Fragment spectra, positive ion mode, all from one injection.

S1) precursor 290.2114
81.0705  27.7 = C6H9+
91.0548  69.0 = C7H7+
117.0702  60.7 = C9H9+
131.0856  69.4 = C10H11+
143.0855  25.8 = C11H11+
237.1646  26.0 = C18H21+ loss of 2 H2O + NH3
246.2217  34.2 = C17H28N+ loss of CO2
264.2323  100.0
272.2096  46.6
290.2120  71.0 = precursor
Ion formula probably C18H28NO2+. RT 415 s.

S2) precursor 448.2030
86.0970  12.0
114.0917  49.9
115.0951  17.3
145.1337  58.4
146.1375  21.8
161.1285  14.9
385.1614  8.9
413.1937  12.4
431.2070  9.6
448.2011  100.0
Low-mass fragments fit 161.1285 C7H17N2O2+, 145.1337 C7H17N2O+, 114.0917 C6H12NO+, 86.0970 C5H12N+. No confident formula. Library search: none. RT 437 s.

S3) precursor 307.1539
145.1012  51.7
151.0755  53.5 = C9H11O2+
159.1171  50.9 = C12H15+
173.0964  53.0 = C12H13O+
201.1273  53.6 = C14H17O+
243.1379  60.9 = C16H19O2+ loss of CH2O2 + H2O
261.1488  70.4 = C16H21O3+ loss of CH2O2
289.1436  86.3 = C17H21O4+ loss of H2O
289.1801  69.2
307.1541  100.0 = precursor
Likely formula C17H22O5 ([M+H]+, ion C17H23O5+). RT 398 s.
Ranked candidates for C17H22O5 [M+H]+: Tenulin, CC1CC2OC(=O)C3(C)C2C(OC3(C)O)C2(C)C(=O)C=CC12 (9%); Arnicolide A, CC(=O)OC1C2C(CC(C)C3C=CC(=O)C31C)OC(=O)C2C (4%); none of these (87%)

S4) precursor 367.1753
173.0963  76.1 = C12H13O+
215.1067  79.8 = C14H15O2+
229.1221  75.9 = C15H17O2+
243.1380  91.7 = C16H19O2+
285.1487  79.3 = C18H21O3+ loss of CH6O4
289.1437  66.7 = C17H21O4+ loss of C2H6O3
303.1594  88.4 = C18H23O4+ loss of CH2O2 + H2O
331.1545  90.9 = C19H23O5+ loss of 2 H2O
349.1276  65.8
349.1665  100.0
Likely formula C19H26O7 ([M+H]+, ion C19H27O7+). RT 355 s.

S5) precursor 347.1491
95.0861  45.4 = C7H11+
157.1013  70.5
203.1067  31.1 = C13H15O2+
229.1588  33.4 = C16H21O+
230.1622  100.0
269.1541  35.2 = C18H21O2+ loss of CH2O4
283.1696  57.4
311.1646  44.6
329.1754  53.4
347.1493  31.0 = precursor
Ion formula probably C19H23O6+. RT 387 s.
Ranked candidates for C19H22O6 [M+H]+: CC12C(=O)OC3CC4C5OC(=O)C=C5CCC4C4(CCC1(O)OC4)C32 (9%); CC1=CC(=O)CC2C1CCC(C)C21CC(C2=CC(O)OC2=O)OC1=O (5%); Gibberellic acid, C=C1CC23CC1(O)CCC2C12C=CC(O)C(C)(C(=O)O1)C2C3C(=O)O (4%); none of these (82%)

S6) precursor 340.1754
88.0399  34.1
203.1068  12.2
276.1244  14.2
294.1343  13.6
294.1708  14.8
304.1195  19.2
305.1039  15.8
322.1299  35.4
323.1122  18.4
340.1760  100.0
Ion formula probably C17H26NO6+. RT 212 s.

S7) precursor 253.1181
147.0805  11.5 = C10H11O+
147.1168  10.9 = C11H15+
161.0711  40.1 = C9H9N2O+ loss of C3H8O3
175.1118  13.0
193.0864  12.3 = C11H13O3+ loss of CH4N2O
207.1014  11.8
207.1376  12.1
221.0936  32.1
235.1326  18.6
253.1196  100.0 = precursor
Likely formula C12H16N2O4 ([M+H]+, ion C12H17N2O4+). RT 341 s.

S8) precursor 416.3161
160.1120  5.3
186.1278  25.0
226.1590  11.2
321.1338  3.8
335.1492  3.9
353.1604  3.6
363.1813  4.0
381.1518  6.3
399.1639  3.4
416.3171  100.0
Ion formula probably C26H42NO3+. This spectrum alone may not be enough to confirm it. RT 371 s.

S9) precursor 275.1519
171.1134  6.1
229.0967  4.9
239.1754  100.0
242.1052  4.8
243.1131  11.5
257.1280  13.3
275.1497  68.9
Losses from the precursor: HCl to 239.1754. Low-mass fragments fit 171.1134 C8H15N2O2+. No confident formula. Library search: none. RT 250 s.

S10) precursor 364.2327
102.0554  59.4 = C4H8NO2+
119.0857  7.5 = C9H11+
120.0658  17.6 = C4H10NO3+
318.1384  9.5
328.2120  12.3 = C17H30NO5+ loss of 2 H2O
332.1892  7.9
346.1303  21.2
346.1696  8.0
346.2230  100.0 = C17H32NO6+ loss of H2O
347.1223  10.0
Ion formula probably C17H34NO7+. RT 193 s.

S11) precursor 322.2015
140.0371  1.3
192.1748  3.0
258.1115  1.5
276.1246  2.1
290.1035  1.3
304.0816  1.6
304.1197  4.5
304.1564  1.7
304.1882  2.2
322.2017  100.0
No confident formula. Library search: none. RT 213 s.

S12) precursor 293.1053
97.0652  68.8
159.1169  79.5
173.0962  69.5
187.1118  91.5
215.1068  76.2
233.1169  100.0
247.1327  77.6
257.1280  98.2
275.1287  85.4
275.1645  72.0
Likely calcium adduct ion: CaC12H19N3O3+. RT 425 s.

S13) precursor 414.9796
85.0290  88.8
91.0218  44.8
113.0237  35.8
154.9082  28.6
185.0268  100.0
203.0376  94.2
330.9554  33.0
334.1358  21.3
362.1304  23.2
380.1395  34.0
Low-mass fragments fit 113.0237 C5H5O3+. No confident formula. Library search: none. RT 270 s.

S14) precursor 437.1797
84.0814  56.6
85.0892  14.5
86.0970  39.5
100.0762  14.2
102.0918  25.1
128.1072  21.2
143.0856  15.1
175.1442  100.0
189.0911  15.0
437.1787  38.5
Low-mass fragments fit 143.0856 C11H11+, 128.1072 C7H14NO+, 102.0918 C5H12NO+, 100.0762 C5H10NO+, 86.0970 C5H12N+. No confident formula. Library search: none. RT 391 s.

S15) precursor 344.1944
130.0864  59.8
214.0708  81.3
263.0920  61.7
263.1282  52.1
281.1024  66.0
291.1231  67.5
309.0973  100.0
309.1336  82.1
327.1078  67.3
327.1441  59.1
Low-mass fragments fit 130.0864 C6H12NO2+. No confident formula. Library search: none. RT 227 s.

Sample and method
Source given for the study: environmental samples
Acquired on: Q Exactive
Preparation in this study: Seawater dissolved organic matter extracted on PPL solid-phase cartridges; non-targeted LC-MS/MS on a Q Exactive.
Extract: PPL solid-phase extraction
Material: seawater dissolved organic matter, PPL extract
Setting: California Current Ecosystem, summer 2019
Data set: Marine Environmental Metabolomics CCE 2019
